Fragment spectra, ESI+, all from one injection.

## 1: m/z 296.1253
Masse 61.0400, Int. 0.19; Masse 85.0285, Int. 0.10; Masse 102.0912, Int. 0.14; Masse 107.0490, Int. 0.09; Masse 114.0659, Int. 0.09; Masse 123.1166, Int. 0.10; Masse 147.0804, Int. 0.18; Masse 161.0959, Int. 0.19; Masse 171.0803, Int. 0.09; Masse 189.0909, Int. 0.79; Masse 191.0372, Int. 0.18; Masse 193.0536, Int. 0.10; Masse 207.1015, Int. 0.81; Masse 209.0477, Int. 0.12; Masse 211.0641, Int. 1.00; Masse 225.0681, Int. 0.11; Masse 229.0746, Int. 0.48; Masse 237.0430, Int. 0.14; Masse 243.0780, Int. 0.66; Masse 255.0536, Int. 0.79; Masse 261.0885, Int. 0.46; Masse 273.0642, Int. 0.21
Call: Precursor loses H2O + NH3 to 261.0885. Fragments with one fitting formula: 123.1166 C9H15+, 114.0659 C4H8N3O+, 107.0490 C7H7O+, 102.0912 C5H12NO+, 85.0285 C4H5O2+. Elutes at 3.0 min.

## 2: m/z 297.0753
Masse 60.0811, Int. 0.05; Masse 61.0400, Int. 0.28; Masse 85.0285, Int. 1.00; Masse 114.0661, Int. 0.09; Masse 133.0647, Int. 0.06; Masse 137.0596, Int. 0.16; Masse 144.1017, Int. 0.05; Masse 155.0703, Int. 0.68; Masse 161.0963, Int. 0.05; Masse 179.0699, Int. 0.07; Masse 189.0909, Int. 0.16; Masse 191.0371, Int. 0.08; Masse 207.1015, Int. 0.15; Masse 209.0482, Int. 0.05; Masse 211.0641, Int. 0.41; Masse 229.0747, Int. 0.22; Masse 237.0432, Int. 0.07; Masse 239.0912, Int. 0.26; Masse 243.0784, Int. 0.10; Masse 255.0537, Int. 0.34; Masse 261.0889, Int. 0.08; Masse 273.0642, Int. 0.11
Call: Fragments with one fitting formula: 155.0703 C8H11O3+, 114.0661 C4H8N3O+, 85.0285 C4H5O2+. Often a marker: 85.0285 (the acylcarnitine marker); isomers are possible. Elutes at 3.0 min.

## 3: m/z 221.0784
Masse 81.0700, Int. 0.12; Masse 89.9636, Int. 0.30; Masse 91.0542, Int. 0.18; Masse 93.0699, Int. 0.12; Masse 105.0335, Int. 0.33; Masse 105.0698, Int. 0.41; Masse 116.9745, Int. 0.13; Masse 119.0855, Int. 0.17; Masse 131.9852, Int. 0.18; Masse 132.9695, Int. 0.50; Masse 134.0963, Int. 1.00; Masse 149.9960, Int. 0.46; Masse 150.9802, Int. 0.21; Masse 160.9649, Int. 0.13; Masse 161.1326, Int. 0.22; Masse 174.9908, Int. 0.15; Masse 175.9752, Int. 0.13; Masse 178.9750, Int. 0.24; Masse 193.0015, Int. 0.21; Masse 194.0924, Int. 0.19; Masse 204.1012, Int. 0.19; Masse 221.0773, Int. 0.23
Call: Ion formula C10H14NaO4+; adduct and structure open. Another ion of the same compound would help confirm this. Some main peaks are unassigned, so the spectrum may be mixed. Elutes at 3.0 min.

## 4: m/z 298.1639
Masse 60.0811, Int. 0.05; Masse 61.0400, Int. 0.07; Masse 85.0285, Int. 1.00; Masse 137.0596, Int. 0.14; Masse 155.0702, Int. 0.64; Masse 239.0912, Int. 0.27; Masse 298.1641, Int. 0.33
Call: Formula candidates: C15H24NO5+ 0.69. Under C15H24NO5+: main product ions: 239.0912 C12H15O5+, 155.0702 C8H11O3+, 137.0596 C8H9O2+, 85.0285 C4H5O2+, 60.0811 C3H10N+. Precursor loses C3H9N to 239.0912. Elutes at 3.0 min.

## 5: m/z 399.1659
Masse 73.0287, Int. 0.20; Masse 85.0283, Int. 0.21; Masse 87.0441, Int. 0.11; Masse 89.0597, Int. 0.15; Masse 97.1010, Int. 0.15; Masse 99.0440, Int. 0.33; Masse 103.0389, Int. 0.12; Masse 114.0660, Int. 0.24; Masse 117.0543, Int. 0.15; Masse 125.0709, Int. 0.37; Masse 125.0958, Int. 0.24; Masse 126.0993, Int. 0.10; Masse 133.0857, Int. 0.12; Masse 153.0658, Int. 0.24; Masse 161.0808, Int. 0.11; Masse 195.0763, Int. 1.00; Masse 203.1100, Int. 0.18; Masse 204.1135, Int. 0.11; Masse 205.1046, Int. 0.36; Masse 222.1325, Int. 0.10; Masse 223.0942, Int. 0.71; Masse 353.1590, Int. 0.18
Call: Formula candidates: C20H23N4O5+ 0.68. If right, neutral C20H22N4O5, [M+H]+. Under C20H23N4O5+: assigned ions: 353.1590 C19H21N4O3+, 204.1135 C11H14N3O+, 195.0763 C9H11N2O3+, 161.0808 C7H13O4+, 153.0658 C7H9N2O2+, 125.0958 C8H13O+, 125.0709 C6H9N2O+, 117.0543 C5H9O3+, 114.0660 C4H8N3O+, 103.0389 C4H7O3+, 99.0440 C5H7O2+, 97.1010 C7H13+, 87.0441 C4H7O2+, 85.0283 C4H5O2+, 73.0287 C3H5O2+. Elutes at 3.0 min.

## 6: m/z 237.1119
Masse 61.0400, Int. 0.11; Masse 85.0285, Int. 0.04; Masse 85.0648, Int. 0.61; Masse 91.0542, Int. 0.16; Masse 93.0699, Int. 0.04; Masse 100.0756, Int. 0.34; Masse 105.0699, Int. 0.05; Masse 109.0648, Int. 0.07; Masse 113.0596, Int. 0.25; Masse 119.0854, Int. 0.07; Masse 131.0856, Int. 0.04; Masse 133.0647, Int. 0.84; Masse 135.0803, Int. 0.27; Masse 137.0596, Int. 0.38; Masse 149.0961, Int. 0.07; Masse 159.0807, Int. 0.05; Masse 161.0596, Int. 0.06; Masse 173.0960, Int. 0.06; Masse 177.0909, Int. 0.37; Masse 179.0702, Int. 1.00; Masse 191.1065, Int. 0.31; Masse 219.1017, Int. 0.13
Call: Ion C13H17O4+, likely [M+H]+ of C13H16O4; structure open. (p = 0.79). Elutes at 3.0 min.
Peak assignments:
- 219.1017 = C13H15O3+ (loss of H2O)
- 191.1065 = C12H15O2+ (loss of CH2O2)
- 179.0702 = C10H11O3+ (loss of C3H6O)
- 177.0909 = C11H13O2+ (loss of C2H4O2)
- 173.0960 = C12H13O+ (loss of CH2O2 + H2O)
- 161.0596 = C10H9O2+ (loss of C3H8O2)
- 159.0807 = C11H11O+ (loss of C2H6O3)
- 149.0961 = C10H13O+ (loss of C3H4O3)
- 137.0596 = C8H9O2+
- 135.0803 = C9H11O+
- 133.0647 = C9H9O+
- 131.0856 = C10H11+
- 119.0854 = C9H11+
- 113.0596 = C6H9O2+
- 109.0648 = C7H9O+
- 105.0699 = C8H9+
- 93.0699 = C7H9+
- 91.0542 = C7H7+
- 85.0648 = C5H9O+
- 85.0285 = C4H5O2+

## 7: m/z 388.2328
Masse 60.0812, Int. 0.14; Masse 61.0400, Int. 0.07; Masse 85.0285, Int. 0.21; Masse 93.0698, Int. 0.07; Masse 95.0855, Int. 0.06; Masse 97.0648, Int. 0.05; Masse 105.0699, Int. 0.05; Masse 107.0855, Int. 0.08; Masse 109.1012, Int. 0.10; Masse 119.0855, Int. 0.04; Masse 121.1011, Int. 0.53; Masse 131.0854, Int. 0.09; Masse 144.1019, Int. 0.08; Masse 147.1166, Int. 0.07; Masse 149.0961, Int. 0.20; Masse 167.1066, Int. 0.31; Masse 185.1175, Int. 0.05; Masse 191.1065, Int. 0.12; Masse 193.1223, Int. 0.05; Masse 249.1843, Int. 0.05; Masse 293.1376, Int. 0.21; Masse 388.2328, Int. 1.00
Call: Tentatively the lipid CAR 12:2;O3 (C19H33NO7, [M+H]+). (p = 0.57). Elutes at 3.0 min.
Peak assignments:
- 388.2328 = C19H34NO7+ precursor
- 293.1376 = C16H21O5+ (loss of C3H13NO2)
- 249.1843 = C16H25O2+
- 193.1223 = C12H17O2+
- 191.1065 = C12H15O2+
- 185.1175 = C10H17O3+
- 167.1066 = C10H15O2+
- 149.0961 = C10H13O+
- 147.1166 = C11H15+
- 144.1019 = C7H14NO2+
- 131.0854 = C10H11+
- 121.1011 = C9H13+
- 119.0855 = C9H11+
- 109.1012 = C8H13+
- 107.0855 = C8H11+
- 105.0699 = C8H9+
- 97.0648 = C6H9O+
- 95.0855 = C7H11+
- 93.0698 = C7H9+
- 85.0285 = C4H5O2+
- 60.0812 = C3H10N+

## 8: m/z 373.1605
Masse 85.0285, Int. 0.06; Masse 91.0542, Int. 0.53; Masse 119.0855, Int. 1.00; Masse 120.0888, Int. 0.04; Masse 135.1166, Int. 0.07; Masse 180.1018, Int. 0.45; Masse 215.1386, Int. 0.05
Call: Tentative composition C19H26NaO6+. Another ion of the same compound would help confirm this. (p = 0.60). Elutes at 3.0 min.
Peak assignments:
- 135.1166 = C10H15+
- 119.0855 = C9H11+
- 91.0542 = C7H7+
- 85.0285 = C4H5O2+

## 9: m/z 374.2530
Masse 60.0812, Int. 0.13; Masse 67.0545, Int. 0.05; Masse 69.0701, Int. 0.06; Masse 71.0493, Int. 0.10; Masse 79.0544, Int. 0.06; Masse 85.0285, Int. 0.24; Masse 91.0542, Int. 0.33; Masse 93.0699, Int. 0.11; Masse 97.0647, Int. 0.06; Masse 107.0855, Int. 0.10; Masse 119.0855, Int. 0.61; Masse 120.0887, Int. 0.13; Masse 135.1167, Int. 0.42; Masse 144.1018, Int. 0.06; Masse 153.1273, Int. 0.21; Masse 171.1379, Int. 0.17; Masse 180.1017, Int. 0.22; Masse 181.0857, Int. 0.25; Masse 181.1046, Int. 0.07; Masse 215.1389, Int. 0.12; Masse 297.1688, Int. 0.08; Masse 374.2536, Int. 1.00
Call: Ion C19H36NO6+, likely [M+H]+ of C19H35NO6; structure open. (p = 0.73). Elutes at 3.1 min.
Peak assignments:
- 374.2536 = C19H36NO6+ precursor
- 297.1688 = C16H25O5+ (loss of C3H11NO)
- 181.0857 = C10H13O3+
- 180.1017 = C10H14NO2+
- 171.1379 = C10H19O2+
- 153.1273 = C10H17O+
- 144.1018 = C7H14NO2+
- 135.1167 = C10H15+
- 119.0855 = C9H11+
- 107.0855 = C8H11+
- 97.0647 = C6H9O+
- 93.0699 = C7H9+
- 91.0542 = C7H7+
- 85.0285 = C4H5O2+
- 79.0544 = C6H7+
- 71.0493 = C4H7O+
- 69.0701 = C5H9+
- 67.0545 = C5H7+
- 60.0812 = C3H10N+

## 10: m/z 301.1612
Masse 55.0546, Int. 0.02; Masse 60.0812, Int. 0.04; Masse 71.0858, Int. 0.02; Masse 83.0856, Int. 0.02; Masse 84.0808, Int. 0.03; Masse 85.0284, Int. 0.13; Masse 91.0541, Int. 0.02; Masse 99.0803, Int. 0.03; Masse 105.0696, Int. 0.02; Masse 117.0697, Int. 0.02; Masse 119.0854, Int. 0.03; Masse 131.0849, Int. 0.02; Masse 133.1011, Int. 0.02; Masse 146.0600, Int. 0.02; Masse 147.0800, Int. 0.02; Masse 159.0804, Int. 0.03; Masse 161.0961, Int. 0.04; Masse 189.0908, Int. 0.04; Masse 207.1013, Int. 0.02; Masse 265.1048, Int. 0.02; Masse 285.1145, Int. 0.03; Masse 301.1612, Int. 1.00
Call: Fragments with one fitting formula: 133.1011 C10H13+, 131.0849 C10H11+, 119.0854 C9H11+, 117.0697 C9H9+, 105.0696 C8H9+, 99.0803 C6H11O+, 91.0541 C7H7+, 85.0284 C4H5O2+, 84.0808 C5H10N+, 83.0856 C6H11+, 71.0858 C5H11+, 60.0812 C3H10N+, 55.0546 C4H7+. Often a marker: 85.0284 (the acylcarnitine marker), 84.0808 (lysine or pipecolate immonium); isomers are possible. Elutes at 3.1 min.

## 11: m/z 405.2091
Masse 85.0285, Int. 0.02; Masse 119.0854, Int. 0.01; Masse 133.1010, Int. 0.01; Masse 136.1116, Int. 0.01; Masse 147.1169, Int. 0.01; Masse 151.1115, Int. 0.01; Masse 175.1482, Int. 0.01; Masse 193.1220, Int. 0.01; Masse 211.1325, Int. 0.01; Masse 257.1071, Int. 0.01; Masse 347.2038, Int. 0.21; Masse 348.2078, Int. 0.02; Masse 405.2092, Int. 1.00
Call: Fragments with one fitting formula: 147.1169 C11H15+, 133.1010 C10H13+, 119.0854 C9H11+, 85.0285 C4H5O2+. Elutes at 3.1 min.

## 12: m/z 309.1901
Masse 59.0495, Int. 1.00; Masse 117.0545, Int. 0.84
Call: Ion C14H29O7+, likely [M+H]+ of C14H28O7; structure open. (p = 0.87). Elutes at 3.1 min.
Possible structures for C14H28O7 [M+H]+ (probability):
- CC(CO)OCC(C)OCC(C)OCC(C)OCC(=O)O: 0.22
- CC(O)COC(C)COC(C)COC(C)COC(=O)CO (in silico): 0.07
- not listed: 0.71
Peak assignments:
- 117.0545 = C5H9O3+
- 59.0495 = C3H7O+

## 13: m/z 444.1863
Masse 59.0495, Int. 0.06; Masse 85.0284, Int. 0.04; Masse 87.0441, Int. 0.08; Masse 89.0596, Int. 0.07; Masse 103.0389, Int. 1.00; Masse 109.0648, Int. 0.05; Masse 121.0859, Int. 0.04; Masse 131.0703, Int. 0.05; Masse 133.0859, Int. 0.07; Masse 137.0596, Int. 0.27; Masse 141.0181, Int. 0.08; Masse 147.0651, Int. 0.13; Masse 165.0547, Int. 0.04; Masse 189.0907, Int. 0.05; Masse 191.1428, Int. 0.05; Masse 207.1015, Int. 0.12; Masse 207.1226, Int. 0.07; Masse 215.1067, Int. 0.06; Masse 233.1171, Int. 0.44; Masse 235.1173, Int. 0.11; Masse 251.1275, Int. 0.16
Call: Tentative composition C20H30NO10+. (p = 0.60). Elutes at 3.2 min.
Peak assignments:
- 251.1275 = C14H19O4+
- 235.1173 = C10H19O6+
- 233.1171 = C14H17O3+
- 215.1067 = C14H15O2+
- 207.1226 = C9H19O5+
- 207.1015 = C12H15O3+
- 191.1428 = C13H19O+
- 189.0907 = C12H13O2+
- 165.0547 = C9H9O3+
- 147.0651 = C6H11O4+
- 141.0181 = C6H5O4+
- 137.0596 = C8H9O2+
- 133.0859 = C6H13O3+
- 131.0703 = C6H11O3+
- 121.0859 = C5H13O3+
- 109.0648 = C7H9O+
- 103.0389 = C4H7O3+
- 89.0596 = C4H9O2+
- 87.0441 = C4H7O2+
- 85.0284 = C4H5O2+
- 59.0495 = C3H7O+

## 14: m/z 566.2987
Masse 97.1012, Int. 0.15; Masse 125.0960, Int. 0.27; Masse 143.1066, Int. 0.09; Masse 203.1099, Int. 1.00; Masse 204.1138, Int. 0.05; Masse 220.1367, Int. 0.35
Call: Formula candidates: C26H48NO10S+ 0.17. Fragments with one fitting formula: 143.1066 C8H15O2+, 125.0960 C8H13O+, 97.1012 C7H13+. Elutes at 3.3 min.

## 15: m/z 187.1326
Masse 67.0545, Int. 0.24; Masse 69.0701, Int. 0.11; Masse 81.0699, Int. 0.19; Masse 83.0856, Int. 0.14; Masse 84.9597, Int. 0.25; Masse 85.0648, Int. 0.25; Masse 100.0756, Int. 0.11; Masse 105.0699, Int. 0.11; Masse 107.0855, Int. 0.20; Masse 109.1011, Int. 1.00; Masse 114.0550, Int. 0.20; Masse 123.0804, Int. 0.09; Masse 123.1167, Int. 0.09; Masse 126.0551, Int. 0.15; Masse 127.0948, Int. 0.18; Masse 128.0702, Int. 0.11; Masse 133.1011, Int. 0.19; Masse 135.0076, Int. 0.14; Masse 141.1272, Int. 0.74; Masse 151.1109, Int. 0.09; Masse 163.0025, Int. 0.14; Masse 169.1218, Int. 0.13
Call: Ion C10H19O3+, likely [M+H]+ of C10H18O3; structure open. (p = 0.90). Elutes at 3.3 min.
Possible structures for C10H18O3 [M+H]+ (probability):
- 5-Oxodecanoic acid, CCCCCC(=O)CCCC(=O)O: 0.11
- not listed: 0.89
Peak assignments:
- 169.1218 = C10H17O2+ (loss of H2O)
- 151.1109 = C10H15O+ (loss of 2 H2O)
- 141.1272 = C9H17O+ (loss of CH2O2)
- 133.1011 = C10H13+ (loss of 3 H2O)
- 123.1167 = C9H15+ (loss of CH2O2 + H2O)
- 123.0804 = C8H11O+ (loss of C2H8O2)
- 109.1011 = C8H13+ (loss of C2H6O3)
- 107.0855 = C8H11+ (loss of C2H8O3)
- 105.0699 = C8H9+ (loss of C2H10O3)
- 85.0648 = C5H9O+
- 83.0856 = C6H11+
- 81.0699 = C6H9+
- 69.0701 = C5H9+
- 67.0545 = C5H7+

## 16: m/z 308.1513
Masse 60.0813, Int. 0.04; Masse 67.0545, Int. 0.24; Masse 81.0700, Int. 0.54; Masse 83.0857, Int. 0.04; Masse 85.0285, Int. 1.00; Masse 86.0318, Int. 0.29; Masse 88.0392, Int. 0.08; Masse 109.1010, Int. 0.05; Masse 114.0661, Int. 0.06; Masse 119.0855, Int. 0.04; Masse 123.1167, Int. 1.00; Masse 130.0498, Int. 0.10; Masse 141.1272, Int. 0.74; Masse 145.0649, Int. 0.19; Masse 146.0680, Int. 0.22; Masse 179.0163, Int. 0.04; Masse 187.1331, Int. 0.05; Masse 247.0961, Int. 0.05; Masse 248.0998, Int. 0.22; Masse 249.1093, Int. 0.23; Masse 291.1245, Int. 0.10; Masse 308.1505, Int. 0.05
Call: Ion C13H26NO5S+, likely [M+H]+ of C13H25NO5S; structure open. (p = 0.88). Elutes at 3.3 min.
Peak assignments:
- 308.1505 = C13H26NO5S+ precursor
- 187.1331 = C10H19O3+
- 145.0649 = C10H9O+
- 141.1272 = C9H17O+
- 130.0498 = C5H8NO3+
- 123.1167 = C9H15+
- 119.0855 = C9H11+
- 109.1010 = C8H13+
- 85.0285 = C4H5O2+
- 83.0857 = C6H11+
- 81.0700 = C6H9+
- 67.0545 = C5H7+
- 60.0813 = C3H10N+

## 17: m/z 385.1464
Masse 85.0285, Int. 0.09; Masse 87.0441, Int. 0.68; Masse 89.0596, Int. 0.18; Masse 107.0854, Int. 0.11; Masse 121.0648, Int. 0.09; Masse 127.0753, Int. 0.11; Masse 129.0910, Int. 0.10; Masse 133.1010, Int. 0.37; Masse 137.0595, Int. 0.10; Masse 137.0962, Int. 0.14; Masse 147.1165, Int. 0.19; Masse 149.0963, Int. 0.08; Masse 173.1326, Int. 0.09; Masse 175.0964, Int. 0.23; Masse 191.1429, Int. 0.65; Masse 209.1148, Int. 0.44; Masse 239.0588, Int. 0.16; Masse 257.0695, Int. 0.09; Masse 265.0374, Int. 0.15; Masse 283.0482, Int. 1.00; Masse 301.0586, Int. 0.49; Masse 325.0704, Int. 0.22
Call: Tentative composition C16H26NaO9+. This scan alone may not settle the call. (p = 0.80). Elutes at 3.3 min.
Peak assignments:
- 209.1148 = C10H18NaO3+
- 191.1429 = C13H19O+
- 175.0964 = C8H15O4+
- 173.1326 = C13H17+
- 149.0963 = C10H13O+
- 147.1165 = C11H15+
- 137.0962 = C9H13O+
- 137.0595 = C8H9O2+
- 133.1010 = C10H13+
- 129.0910 = C7H13O2+
- 127.0753 = C7H11O2+
- 121.0648 = C8H9O+
- 107.0854 = C8H11+
- 89.0596 = C4H9O2+
- 87.0441 = C4H7O2+
- 85.0285 = C4H5O2+

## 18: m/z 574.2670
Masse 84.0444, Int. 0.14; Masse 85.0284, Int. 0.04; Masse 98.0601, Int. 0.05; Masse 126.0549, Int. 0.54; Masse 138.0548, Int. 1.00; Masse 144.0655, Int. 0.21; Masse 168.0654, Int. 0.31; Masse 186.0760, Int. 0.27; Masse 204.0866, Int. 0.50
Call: Tentative composition C27H44NO10S+. (p = 0.69). Elutes at 3.4 min.
Peak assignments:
- 204.0866 = C8H14NO5+
- 186.0760 = C8H12NO4+
- 168.0654 = C8H10NO3+
- 144.0655 = C6H10NO3+
- 138.0548 = C7H8NO2+
- 126.0549 = C6H8NO2+
- 98.0601 = C5H8NO+
- 85.0284 = C4H5O2+
- 84.0444 = C4H6NO+

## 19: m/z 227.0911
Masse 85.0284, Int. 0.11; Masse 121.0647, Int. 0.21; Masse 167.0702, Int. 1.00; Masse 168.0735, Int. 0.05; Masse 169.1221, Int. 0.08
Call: Ion C11H15O5+, likely [M+H]+ of C11H14O5; structure open. (p = 0.85). Elutes at 3.4 min.
Peak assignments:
- 167.0702 = C9H11O3+ (loss of C2H4O2)
- 121.0647 = C8H9O+
- 85.0284 = C4H5O2+

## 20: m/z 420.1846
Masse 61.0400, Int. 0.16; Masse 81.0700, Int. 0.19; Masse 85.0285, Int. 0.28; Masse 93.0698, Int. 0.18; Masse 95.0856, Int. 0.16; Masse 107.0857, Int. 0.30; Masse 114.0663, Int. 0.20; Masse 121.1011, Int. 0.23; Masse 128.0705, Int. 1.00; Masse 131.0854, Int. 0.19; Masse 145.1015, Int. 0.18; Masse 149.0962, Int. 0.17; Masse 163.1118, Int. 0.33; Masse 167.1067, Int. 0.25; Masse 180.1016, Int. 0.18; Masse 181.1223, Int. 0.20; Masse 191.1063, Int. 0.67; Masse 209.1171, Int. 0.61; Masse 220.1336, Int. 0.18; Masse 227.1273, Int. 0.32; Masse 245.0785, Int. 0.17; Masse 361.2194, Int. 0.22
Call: Tentative composition C18H30NO10+. This scan alone may not settle the call. (p = 0.58). Elutes at 3.4 min.
Peak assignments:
- 227.1273 = C12H19O4+
- 220.1336 = C13H18NO2+
- 209.1171 = C12H17O3+
- 191.1063 = C12H15O2+
- 181.1223 = C11H17O2+
- 180.1016 = C10H14NO2+
- 167.1067 = C10H15O2+
- 163.1118 = C11H15O+
- 149.0962 = C10H13O+
- 145.1015 = C11H13+
- 131.0854 = C10H11+
- 121.1011 = C9H13+
- 107.0857 = C8H11+
- 95.0856 = C7H11+
- 93.0698 = C7H9+
- 85.0285 = C4H5O2+
- 81.0700 = C6H9+

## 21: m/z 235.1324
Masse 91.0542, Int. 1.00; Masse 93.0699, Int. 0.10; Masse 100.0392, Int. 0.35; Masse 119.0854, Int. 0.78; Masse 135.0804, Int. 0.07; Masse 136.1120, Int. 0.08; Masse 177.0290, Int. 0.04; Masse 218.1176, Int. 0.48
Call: Ion C14H19O3+, likely [M+H]+ of C14H18O3; structure open. (p = 0.84). Elutes at 3.4 min.
Peak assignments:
- 135.0804 = C9H11O+
- 119.0854 = C9H11+
- 93.0699 = C7H9+
- 91.0542 = C7H7+

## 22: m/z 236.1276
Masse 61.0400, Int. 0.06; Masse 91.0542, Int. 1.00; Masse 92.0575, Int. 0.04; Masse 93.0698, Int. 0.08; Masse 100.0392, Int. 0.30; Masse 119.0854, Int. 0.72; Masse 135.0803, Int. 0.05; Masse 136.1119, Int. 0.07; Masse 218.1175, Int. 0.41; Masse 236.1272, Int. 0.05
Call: Likely 4-oxo-4-(1-phenylpropan-2-ylamino)butanoic acid, CC(Cc1ccccc1)NC(=O)CCC(=O)O (C13H17NO3, [M+H]+). (p = 0.71). Elutes at 3.4 min.
Possible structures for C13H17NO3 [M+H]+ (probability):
- 4-oxo-4-(1-phenylpropan-2-ylamino)butanoic acid, CC(Cc1ccccc1)NC(=O)CCC(=O)O: 0.71
- not listed: 0.29
Peak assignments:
- 236.1272 = C13H18NO3+ precursor
- 218.1175 = C13H16NO2+ (loss of H2O)
- 136.1119 = C9H14N+
- 135.0803 = C9H11O+
- 119.0854 = C9H11+
- 100.0392 = C4H6NO2+
- 93.0698 = C7H9+
- 91.0542 = C7H7+ benzyl/tropylium

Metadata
Species: Homo sapiens
MS platform: Q Exactive
Study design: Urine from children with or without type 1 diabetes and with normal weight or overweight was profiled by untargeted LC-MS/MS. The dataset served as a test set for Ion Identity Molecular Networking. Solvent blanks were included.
Method: C18 RP-UHPLC, positive mode, Q Exactive
Clinical group: no diabetes, overweight
Material: urine
Dataset: IIN - Seed Urine Data
Accession: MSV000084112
